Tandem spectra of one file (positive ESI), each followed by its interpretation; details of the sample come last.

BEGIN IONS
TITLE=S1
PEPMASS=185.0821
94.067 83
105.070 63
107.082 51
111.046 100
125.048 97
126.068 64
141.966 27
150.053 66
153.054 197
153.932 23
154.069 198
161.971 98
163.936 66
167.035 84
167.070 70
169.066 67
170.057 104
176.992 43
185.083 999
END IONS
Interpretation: Composition C9H13O4+; not identified further. This scan alone may not settle the call. Eluted at 133 s.

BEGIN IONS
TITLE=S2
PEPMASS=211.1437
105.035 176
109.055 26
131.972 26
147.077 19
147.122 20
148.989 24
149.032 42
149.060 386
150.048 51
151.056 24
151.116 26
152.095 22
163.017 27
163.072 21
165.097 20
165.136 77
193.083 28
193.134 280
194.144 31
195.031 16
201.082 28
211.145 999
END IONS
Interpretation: Composition C11H19N2O2+; not identified further. This scan alone may not settle the call. Eluted at 130 s.

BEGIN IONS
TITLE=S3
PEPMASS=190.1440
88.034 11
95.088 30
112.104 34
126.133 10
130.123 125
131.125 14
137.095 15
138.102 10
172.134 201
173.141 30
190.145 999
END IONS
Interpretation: C9H20NO3+; most likely C9H19NO3 as [M+H]+. No structure assigned. This scan alone may not settle the call. (p = 0.88). Eluted at 123 s.
Annotated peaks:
130.123: C7H16NO+
137.095: C9H13O+
172.134: C9H18NO2+
190.145: precursor
Structure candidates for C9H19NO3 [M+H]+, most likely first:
CCCCCC(O)C(N)CC(=O)O (in silico), p=11%
other, p=89%

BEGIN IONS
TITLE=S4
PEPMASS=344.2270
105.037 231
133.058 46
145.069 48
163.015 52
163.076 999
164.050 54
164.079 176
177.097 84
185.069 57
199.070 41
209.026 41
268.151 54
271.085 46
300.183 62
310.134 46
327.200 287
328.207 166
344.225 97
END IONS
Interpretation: Likely heptaethylene glycol, OCCOCCOCCOCCOCCOCCOCCO (C14H30O8, [M+NH4]+). Class: Organooxygen compounds. This scan alone may not settle the call. (p = 0.86). Eluted at 139 s.
Annotated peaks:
163.076: C10H11O2+
327.200: C14H31O8+
344.225: precursor
Structure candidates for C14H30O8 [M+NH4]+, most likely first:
heptaethylene glycol, OCCOCCOCCOCCOCCOCCOCCO, p=86%
other, p=14%

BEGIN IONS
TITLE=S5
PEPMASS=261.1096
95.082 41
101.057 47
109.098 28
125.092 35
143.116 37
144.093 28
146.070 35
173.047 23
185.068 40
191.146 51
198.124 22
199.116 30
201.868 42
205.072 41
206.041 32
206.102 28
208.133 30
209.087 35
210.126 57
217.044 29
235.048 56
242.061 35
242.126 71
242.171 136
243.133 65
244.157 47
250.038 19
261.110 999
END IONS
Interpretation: Ion formula probably C13H18NaO4+. Another ion of the same compound would help confirm this. Eluted at 125 s.

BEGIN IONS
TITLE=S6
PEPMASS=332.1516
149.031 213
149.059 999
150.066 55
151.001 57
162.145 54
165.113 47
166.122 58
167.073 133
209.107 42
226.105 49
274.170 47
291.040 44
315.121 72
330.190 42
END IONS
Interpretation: Composition C18H22NO5+; not identified further. This scan alone may not settle the call. (p = 0.92). Eluted at 123 s.
Annotated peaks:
149.059: C9H9O2+
166.122: C10H16NO+
315.121: C18H19O5+

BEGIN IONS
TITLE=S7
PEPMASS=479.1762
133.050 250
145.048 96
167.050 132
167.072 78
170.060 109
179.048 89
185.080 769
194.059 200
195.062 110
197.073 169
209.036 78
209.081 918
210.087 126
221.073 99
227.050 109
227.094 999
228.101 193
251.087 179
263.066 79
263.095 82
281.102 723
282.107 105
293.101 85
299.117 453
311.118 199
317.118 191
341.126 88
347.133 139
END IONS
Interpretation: [M+H]+ of C20H30O13; probably Kelampayoside A, COc1cc(OC2OC(COC3OCC(O)(CO)C3O)C(O)C(O)C2O)cc(OC)c1OC or a near isomer. Class: Organooxygen compounds. (p = 0.85). Eluted at 136 s.
Annotated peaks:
133.050: C5H9O4+
167.050: C12H7O+
179.048: C13H7O+
185.080: C9H13O4+
209.081: C11H13O4+
227.094: C11H15O5+
281.102: C14H17O6+
341.126: C16H21O8+
347.133: C15H23O9+
Structure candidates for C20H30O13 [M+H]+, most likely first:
Kelampayoside A, COc1cc(OC2OC(COC3OCC(O)(CO)C3O)C(O)C(O)C2O)cc(OC)c1OC, p=23%
COc1cc(OC2OC(COC3OCC(O)C(O)C3O)C(O)C(O)C2O)cc(OC)c1OC, p=3%
other, p=74%

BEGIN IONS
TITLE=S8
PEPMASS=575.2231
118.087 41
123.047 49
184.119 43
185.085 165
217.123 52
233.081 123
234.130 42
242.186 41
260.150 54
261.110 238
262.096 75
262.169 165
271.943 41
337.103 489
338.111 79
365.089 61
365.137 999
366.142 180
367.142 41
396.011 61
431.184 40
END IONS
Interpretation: C31H36NaO9+; most likely C31H36O9 as [M+Na]+. No structure assigned. This scan alone may not settle the call. (p = 0.73). Eluted at 132 s.
Annotated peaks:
217.123: C14H17O2+
337.103: C18H18NaO5+
365.089: C17H17O9+

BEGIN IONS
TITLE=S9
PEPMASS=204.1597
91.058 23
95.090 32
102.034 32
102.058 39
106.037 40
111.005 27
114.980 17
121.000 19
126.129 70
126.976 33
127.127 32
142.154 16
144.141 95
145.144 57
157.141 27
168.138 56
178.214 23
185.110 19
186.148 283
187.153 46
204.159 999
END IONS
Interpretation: C10H22NO3+; most likely C10H21NO3 as [M+H]+. No structure assigned. This scan alone may not settle the call. (p = 0.75). Eluted at 127 s.
Annotated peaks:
126.129: C8H16N+
168.138: C10H18NO+
186.148: C10H20NO2+
204.159: precursor

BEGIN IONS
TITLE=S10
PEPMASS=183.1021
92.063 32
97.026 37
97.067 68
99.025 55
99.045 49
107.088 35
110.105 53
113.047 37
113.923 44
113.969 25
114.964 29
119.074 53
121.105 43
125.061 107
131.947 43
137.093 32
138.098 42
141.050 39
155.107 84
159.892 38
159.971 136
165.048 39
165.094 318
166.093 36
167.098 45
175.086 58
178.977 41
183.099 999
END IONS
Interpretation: Ion formula probably C10H15O3+. Eluted at 117 s.

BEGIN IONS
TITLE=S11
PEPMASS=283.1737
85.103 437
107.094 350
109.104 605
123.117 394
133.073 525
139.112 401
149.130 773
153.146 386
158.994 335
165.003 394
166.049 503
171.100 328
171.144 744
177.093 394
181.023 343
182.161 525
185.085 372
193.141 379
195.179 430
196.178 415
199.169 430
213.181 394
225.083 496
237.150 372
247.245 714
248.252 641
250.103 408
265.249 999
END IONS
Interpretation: Composition C12H27O7+; not identified further. This scan alone may not settle the call. Some main peaks are unassigned, so the spectrum may be mixed. Eluted at 128 s.

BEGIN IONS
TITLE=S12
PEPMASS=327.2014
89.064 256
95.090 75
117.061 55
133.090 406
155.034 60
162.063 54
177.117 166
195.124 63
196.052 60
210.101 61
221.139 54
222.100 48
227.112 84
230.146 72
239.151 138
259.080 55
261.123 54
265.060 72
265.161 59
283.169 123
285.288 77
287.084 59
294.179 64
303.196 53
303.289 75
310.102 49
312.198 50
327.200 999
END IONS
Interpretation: Ion formula probably C14H31O8+. Eluted at 137 s.

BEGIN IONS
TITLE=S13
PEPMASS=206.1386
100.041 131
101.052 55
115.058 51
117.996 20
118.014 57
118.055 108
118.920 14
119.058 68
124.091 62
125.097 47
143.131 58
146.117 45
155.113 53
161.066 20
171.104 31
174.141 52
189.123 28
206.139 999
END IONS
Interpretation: Composition C9H20NO4+; not identified further. This scan alone may not settle the call. Eluted at 138 s.

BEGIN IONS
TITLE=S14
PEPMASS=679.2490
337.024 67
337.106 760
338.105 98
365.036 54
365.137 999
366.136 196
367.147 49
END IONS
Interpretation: Ion formula probably C35H35N8O5S+. This scan alone may not settle the call. (p = 0.57). Eluted at 126 s.
Structure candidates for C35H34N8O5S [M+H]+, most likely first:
[C-]#[N+]C(=Cc1cc2c(s1)-c1ccc(N(C)CCOC(=O)NCc3ccc(COc4nc(N)nc5nc[nH]c45)cc3)cc1C2(C)C)C(=O)OC, p=21%
COC(=O)C(C#N)=Cc1cc2c(s1)-c1ccc(N(C)CCOC(=O)NCc3ccc(COc4nc(N)nc5nc[nH]c45)cc3)cc1C2(C)C, p=6%
other, p=73%

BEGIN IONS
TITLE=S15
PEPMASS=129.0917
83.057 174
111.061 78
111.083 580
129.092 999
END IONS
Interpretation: Ion formula probably C7H13O2+. This scan alone may not settle the call. Eluted at 129 s.

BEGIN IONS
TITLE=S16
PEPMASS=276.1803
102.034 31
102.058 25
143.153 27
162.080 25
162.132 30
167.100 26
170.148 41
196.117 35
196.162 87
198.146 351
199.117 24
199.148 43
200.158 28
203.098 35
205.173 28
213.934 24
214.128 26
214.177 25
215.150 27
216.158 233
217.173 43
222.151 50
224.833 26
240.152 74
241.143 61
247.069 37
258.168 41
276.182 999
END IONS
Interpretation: Composition C13H26NO5+; not identified further. This scan alone may not settle the call. Eluted at 136 s.

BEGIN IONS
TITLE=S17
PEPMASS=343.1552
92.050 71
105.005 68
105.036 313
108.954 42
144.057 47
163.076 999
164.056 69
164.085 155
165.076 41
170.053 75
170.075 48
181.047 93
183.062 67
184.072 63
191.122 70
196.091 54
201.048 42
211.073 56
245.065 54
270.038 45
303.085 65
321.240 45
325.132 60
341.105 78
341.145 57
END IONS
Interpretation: [M+H]+ of C20H22O5; best candidate, uncertain: Di(propylene glycol) dibenzoate, CC(COCC(C)OC(=O)c1ccccc1)OC(=O)c1ccccc1. (p = 0.60). Eluted at 123 s.
Annotated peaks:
163.076: C10H11O2+
165.076: C6H13O5+
211.073: C14H11O2+
Structure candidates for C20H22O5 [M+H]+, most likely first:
Di(propylene glycol) dibenzoate, CC(COCC(C)OC(=O)c1ccccc1)OC(=O)c1ccccc1, p=60%
2-(2-benzoyloxypropoxy)propyl benzoate, CC(COC(=O)c1ccccc1)OCC(C)OC(=O)c1ccccc1, p=8%
3-(3-benzoyloxypropoxy)propyl benzoate, O=C(OCCCOCCCOC(=O)c1ccccc1)c1ccccc1, p=5%
other, p=27%

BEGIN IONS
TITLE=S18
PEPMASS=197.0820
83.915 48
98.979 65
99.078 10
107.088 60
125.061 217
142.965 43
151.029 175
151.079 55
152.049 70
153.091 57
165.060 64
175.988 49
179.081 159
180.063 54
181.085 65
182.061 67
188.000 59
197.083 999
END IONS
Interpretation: Ion formula probably C10H13O4+. This scan alone may not settle the call. Eluted at 133 s.

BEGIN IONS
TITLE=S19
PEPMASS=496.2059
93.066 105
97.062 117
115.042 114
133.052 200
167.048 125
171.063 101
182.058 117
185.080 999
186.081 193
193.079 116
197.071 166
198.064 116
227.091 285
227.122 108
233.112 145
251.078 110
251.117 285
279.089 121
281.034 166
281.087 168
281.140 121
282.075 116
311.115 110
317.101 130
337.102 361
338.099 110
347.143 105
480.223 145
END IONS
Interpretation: Composition C20H34NO13+; not identified further. This scan alone may not settle the call. (p = 0.91). Eluted at 136 s.
Annotated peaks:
167.048: C12H7O+
171.063: C8H11O4+
182.058: C12H8NO+
185.080: C9H13O4+
227.091: C11H15O5+
251.078: C9H15O8+
281.034: C5H13O13+
281.087: C10H17O9+
281.140: C15H21O5+
317.101: C17H17O6+

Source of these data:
Sample origin: Homo sapiens
Mass spectrometer: maXis
Treatment: decomposition of donor body outdoors
Method: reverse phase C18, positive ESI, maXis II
Material: skin swab
Extract: 80% methanol
Clinical group: deceased
Dataset: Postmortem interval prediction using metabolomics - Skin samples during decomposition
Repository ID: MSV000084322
